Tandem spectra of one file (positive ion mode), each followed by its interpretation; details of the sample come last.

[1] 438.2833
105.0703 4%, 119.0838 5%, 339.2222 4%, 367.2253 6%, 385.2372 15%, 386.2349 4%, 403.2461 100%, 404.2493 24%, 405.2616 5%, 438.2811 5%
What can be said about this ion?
Ion formula probably C24H40NO6+. Estimated probability 0.84. tR 1069 s.
Assigned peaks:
  119.0838 = C9H11+
  367.2253 = C24H31O3+ loss of H9NO3
  385.2372 = C24H33O4+ loss of 2 H2O + NH3
  386.2349 = C23H32NO4+ loss of CH8O2
  403.2461 = C24H35O5+ loss of H2O + NH3
  438.2811 = precursor

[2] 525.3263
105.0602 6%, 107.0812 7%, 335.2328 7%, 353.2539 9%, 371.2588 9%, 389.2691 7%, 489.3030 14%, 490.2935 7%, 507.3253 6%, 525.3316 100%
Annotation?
Mass differences fit 2 H2O to 489.3030. Formula: undetermined. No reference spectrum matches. tR 1073 s.

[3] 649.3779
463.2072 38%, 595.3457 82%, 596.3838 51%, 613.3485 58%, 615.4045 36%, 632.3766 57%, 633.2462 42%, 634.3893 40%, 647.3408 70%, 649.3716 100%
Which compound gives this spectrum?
Mass differences fit 2 H2O to 613.3485, 3 H2O to 595.3457. Formula: undetermined. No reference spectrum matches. tR 1075 s.

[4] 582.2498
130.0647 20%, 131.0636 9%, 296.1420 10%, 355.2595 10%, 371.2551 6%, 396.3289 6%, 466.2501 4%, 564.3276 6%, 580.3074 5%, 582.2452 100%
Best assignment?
Formula: undetermined. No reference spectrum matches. tR 1077 s.

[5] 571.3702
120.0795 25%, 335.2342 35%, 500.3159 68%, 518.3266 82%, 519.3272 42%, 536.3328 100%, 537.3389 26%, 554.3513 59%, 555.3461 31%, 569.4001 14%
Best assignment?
Mass differences fit H2O + NH3 to 536.3328. Formula: undetermined. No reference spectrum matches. tR 1080 s.

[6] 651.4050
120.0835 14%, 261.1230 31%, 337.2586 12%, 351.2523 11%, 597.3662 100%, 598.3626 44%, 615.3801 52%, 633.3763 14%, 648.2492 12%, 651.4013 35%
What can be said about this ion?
Mass differences fit 2 H2O to 615.3801, 3 H2O to 597.3662. Formula: undetermined. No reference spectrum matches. tR 1080 s.

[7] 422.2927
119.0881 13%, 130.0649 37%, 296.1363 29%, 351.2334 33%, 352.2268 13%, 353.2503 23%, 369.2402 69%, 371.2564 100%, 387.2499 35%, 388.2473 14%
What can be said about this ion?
Ion formula probably C24H40NO5+. Estimated probability 0.87. tR 1081 s.
Assigned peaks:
  351.2334 = C24H31O2+ loss of H9NO3
  352.2268 = C23H30NO2+ loss of CH10O3
  369.2402 = C24H33O3+ loss of 2 H2O + NH3
  387.2499 = C24H35O4+ loss of H2O + NH3
  388.2473 = C23H34NO4+ loss of CH6O

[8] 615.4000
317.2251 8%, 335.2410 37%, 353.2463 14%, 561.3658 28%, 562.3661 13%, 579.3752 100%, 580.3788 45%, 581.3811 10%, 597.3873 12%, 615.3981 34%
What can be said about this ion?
Mass differences fit H2O to 597.3873, 2 H2O to 579.3752, 3 H2O to 561.3658. Candidate ion formulas, none certain: C35H55N2O7+ (score 0.30, explains 92%). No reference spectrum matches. tR 1082 s.

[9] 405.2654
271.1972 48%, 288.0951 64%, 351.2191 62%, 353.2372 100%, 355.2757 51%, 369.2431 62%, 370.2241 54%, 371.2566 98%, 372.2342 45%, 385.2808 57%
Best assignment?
Ion formula probably C24H37O5+. Another ion of the same compound would help confirm this. Some main peaks are unassigned, so the spectrum may be mixed. tR 1084 s.

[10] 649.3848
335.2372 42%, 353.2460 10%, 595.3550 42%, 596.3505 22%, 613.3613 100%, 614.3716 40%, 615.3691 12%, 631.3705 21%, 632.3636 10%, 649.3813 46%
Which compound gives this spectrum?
Mass differences fit H2O to 631.3705, 2 H2O to 613.3613, 3 H2O to 595.3550. Candidate ion formulas, none certain: C38H53N2O7+ (score 0.24, explains 92%). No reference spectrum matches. tR 1086 s.

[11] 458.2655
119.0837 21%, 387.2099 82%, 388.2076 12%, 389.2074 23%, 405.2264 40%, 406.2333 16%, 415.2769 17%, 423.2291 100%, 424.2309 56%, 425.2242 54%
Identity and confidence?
Mass differences fit H2O + NH3 to 423.2291. Candidate ion formulas, none certain: C25H36N3O5+ (score 0.12, explains 85%). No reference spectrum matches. tR 1090 s.

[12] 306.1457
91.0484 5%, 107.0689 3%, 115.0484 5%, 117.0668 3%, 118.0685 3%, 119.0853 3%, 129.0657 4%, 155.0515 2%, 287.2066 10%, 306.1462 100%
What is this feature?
Fragments with one fitting formula: 107.0689 C4H11O3+. Formula: undetermined. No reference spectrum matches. tR 1090 s.

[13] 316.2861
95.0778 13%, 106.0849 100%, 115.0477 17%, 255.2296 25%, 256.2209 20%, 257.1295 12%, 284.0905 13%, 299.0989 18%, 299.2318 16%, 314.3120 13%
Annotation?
Ion formula probably C18H38NO3+. tR 1093 s.

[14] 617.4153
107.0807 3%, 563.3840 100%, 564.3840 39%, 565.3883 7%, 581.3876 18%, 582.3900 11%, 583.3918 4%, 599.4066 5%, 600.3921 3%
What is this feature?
Mass differences fit 2 H2O to 581.3876, 3 H2O to 563.3840. Formula: undetermined. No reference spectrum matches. tR 1101 s.

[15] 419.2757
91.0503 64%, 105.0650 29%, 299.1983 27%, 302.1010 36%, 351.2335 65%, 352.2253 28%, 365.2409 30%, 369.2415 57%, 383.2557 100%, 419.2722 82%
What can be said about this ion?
Mass differences fit 2 H2O to 383.2557, 3 H2O to 365.2409. Formula: undetermined. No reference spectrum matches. tR 1107 s.

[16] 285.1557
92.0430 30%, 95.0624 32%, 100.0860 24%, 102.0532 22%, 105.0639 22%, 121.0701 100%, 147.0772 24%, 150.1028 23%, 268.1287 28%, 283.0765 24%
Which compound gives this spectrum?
Mass differences fit NH3 to 268.1287. Fragments with one fitting formula: 105.0639 C3H9N2O2+, 102.0532 C4H8NO2+. Formula: undetermined. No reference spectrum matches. tR 1112 s.

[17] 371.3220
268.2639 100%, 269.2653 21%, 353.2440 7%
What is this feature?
Ion formula probably C21H43N2O3+. Estimated probability 0.73. tR 1125 s.
Assigned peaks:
  268.2639 = C17H34NO+

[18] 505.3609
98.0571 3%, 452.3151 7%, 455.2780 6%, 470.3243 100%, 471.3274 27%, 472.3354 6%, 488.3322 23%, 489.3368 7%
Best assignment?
Mass differences fit NH3 to 488.3322, H2O + NH3 to 470.3243. Candidate ion formulas, none certain: C24H49N4O7+ (score 0.29, explains 87%). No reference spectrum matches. tR 1126 s.

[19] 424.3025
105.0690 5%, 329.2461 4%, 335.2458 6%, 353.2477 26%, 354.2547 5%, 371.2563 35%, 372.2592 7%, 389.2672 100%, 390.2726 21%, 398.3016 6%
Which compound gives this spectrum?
Ion formula probably C24H42NO5+. Estimated probability 0.84. tR 1128 s.
Assigned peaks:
  105.0690 = C8H9+
  329.2461 = C22H33O2+ loss of C2H9NO3
  353.2477 = C24H33O2+ loss of H9NO3
  371.2563 = C24H35O3+ loss of 2 H2O + NH3
  389.2672 = C24H37O4+ loss of H2O + NH3

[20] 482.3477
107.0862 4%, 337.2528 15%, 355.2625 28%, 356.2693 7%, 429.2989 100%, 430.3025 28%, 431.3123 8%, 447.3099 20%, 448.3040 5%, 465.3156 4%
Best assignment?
Ion formula probably C27H48NO6+. Another ion of the same compound would help confirm this. Estimated probability 0.79. tR 1129 s.
Assigned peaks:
  107.0862 = C8H11+
  337.2528 = C24H33O+
  355.2625 = C24H35O2+
  429.2989 = C27H41O4+ loss of 2 H2O + NH3
  447.3099 = C27H43O5+ loss of H2O + NH3
  448.3040 = C26H42NO5+ loss of CH6O

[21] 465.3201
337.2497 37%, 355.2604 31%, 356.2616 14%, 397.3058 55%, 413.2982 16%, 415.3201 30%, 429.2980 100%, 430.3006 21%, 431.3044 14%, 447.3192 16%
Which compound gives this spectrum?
Ion formula probably C27H45O6+. Estimated probability 0.84. tR 1130 s.
Assigned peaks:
  337.2497 = C24H33O+
  355.2604 = C24H35O2+
  429.2980 = C27H41O4+ loss of 2 H2O

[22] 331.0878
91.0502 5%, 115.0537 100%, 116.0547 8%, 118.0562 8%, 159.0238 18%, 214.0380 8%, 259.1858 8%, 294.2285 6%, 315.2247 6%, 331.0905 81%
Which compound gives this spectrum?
Candidate ion formulas, none certain: C15H15N4O3S+ (score 0.08, explains 70%). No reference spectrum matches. tR 1134 s.

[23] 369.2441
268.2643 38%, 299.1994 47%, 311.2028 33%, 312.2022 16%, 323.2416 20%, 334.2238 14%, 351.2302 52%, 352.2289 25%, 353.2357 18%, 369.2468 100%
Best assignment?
Mass differences fit H2O to 351.2302. Formula: undetermined. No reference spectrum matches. tR 1135 s.

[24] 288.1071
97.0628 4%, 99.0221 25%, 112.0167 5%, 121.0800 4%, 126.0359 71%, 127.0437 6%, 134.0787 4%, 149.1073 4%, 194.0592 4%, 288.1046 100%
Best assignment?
Ion formula probably C16H18NO2S+. Estimated probability 0.53. tR 1137 s.
Chance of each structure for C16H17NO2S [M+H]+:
  Cc1ncsc1CCOc1cccc2c1CCCC2=O 7%
  Cc1ncsc1CCOc1ccc2c(c1)C(=O)CCC2 5%
  something else 88%
Assigned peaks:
  97.0628 = C6H9O+
  126.0359 = C6H8NS+
  194.0592 = C13H8NO+ loss of C3H10OS
  288.1046 = precursor

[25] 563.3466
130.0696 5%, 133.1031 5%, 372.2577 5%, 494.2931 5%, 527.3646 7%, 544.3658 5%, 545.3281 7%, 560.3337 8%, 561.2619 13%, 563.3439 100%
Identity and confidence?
Mass differences fit HCl to 527.3646. Formula: undetermined. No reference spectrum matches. tR 1138 s.

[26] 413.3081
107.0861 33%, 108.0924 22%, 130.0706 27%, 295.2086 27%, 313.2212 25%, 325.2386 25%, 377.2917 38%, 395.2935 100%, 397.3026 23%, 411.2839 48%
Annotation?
Mass differences fit H2O to 395.2935. Fragments with one fitting formula: 107.0861 C8H11+. Formula: undetermined. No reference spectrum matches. tR 1140 s.

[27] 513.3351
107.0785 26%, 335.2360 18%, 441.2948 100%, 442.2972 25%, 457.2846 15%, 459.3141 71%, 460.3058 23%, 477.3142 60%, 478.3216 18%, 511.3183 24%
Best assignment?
Mass differences fit 2 H2O to 477.3142. Formula: undetermined. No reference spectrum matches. tR 1141 s.

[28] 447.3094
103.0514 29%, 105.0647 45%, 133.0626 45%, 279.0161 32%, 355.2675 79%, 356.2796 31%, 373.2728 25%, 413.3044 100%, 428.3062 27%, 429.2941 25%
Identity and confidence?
Mass differences fit H2O to 429.2941. Formula: undetermined. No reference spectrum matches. tR 1141 s.

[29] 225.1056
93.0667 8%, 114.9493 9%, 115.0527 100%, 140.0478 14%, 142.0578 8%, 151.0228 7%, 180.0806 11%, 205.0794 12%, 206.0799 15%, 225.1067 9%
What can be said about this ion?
Candidate ion formulas, none certain: C11H17N2OS+ (score 0.14, explains 49%). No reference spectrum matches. tR 1149 s.

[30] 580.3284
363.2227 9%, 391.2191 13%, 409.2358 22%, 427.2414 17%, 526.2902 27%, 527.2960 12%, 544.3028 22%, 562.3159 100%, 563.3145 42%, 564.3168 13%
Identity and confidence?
Mass differences fit H2O to 562.3159, 2 H2O to 544.3028, 3 H2O to 526.2902. Candidate ion formulas, none certain: C27H51NO10P+ (score 0.45, explains 95%). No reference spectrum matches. tR 1152 s.

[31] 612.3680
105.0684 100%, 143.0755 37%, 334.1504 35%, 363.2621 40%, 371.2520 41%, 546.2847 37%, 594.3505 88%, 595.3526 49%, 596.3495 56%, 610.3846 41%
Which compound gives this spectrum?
Mass differences fit H2O to 594.3505. Formula: undetermined. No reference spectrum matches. tR 1160 s.

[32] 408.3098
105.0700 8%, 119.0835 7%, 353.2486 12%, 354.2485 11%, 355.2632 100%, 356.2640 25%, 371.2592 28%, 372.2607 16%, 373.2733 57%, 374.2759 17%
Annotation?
C24H42NO4+; most likely C24H38O4 as [M+NH4]+. No structure assigned. Estimated probability 0.92. tR 1171 s.
Chance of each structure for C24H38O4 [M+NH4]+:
  3a,7k-chenodeoxy-cholic-acid, CC(CCC(=O)O)C1CCC2C3C(=O)CC4CC(O)CCC4(C)C3CCC12C 30%
  12alpha-hydroxy-3-oxo-5beta-cholan-24-oate, CC(CCC(=O)O)C1CCC2C3CCC4CC(=O)CCC4(C)C3CC(O)C12C 17%
  CC(CCC(=O)O)C1CCC2C3CC(=O)C4CC(O)CCC4(C)C3CCC12C 5%
  something else 48%
Assigned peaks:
  105.0700 = C8H9+
  119.0835 = C9H11+
  355.2632 = C24H35O2+ loss of 2 H2O + NH3
  373.2733 = C24H37O3+ loss of H2O + NH3

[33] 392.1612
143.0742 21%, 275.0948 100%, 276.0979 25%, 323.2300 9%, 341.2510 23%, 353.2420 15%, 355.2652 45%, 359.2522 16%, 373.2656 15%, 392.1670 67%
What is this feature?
Formula: undetermined. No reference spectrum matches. tR 1172 s.

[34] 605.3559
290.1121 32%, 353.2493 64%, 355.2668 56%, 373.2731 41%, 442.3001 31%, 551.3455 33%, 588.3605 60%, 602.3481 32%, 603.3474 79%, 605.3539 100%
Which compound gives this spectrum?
Formula: undetermined. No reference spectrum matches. tR 1178 s.

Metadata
Organism: Bacteria (unidentified marine isolate)
Mass spectrometer: micrOTOF-Q II
Method: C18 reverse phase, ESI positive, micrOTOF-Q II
Medium: A1 liquid medium
Extract: ethyl acetate
Insecticidal activity class: C
Material: bacterial culture extract
Dataset: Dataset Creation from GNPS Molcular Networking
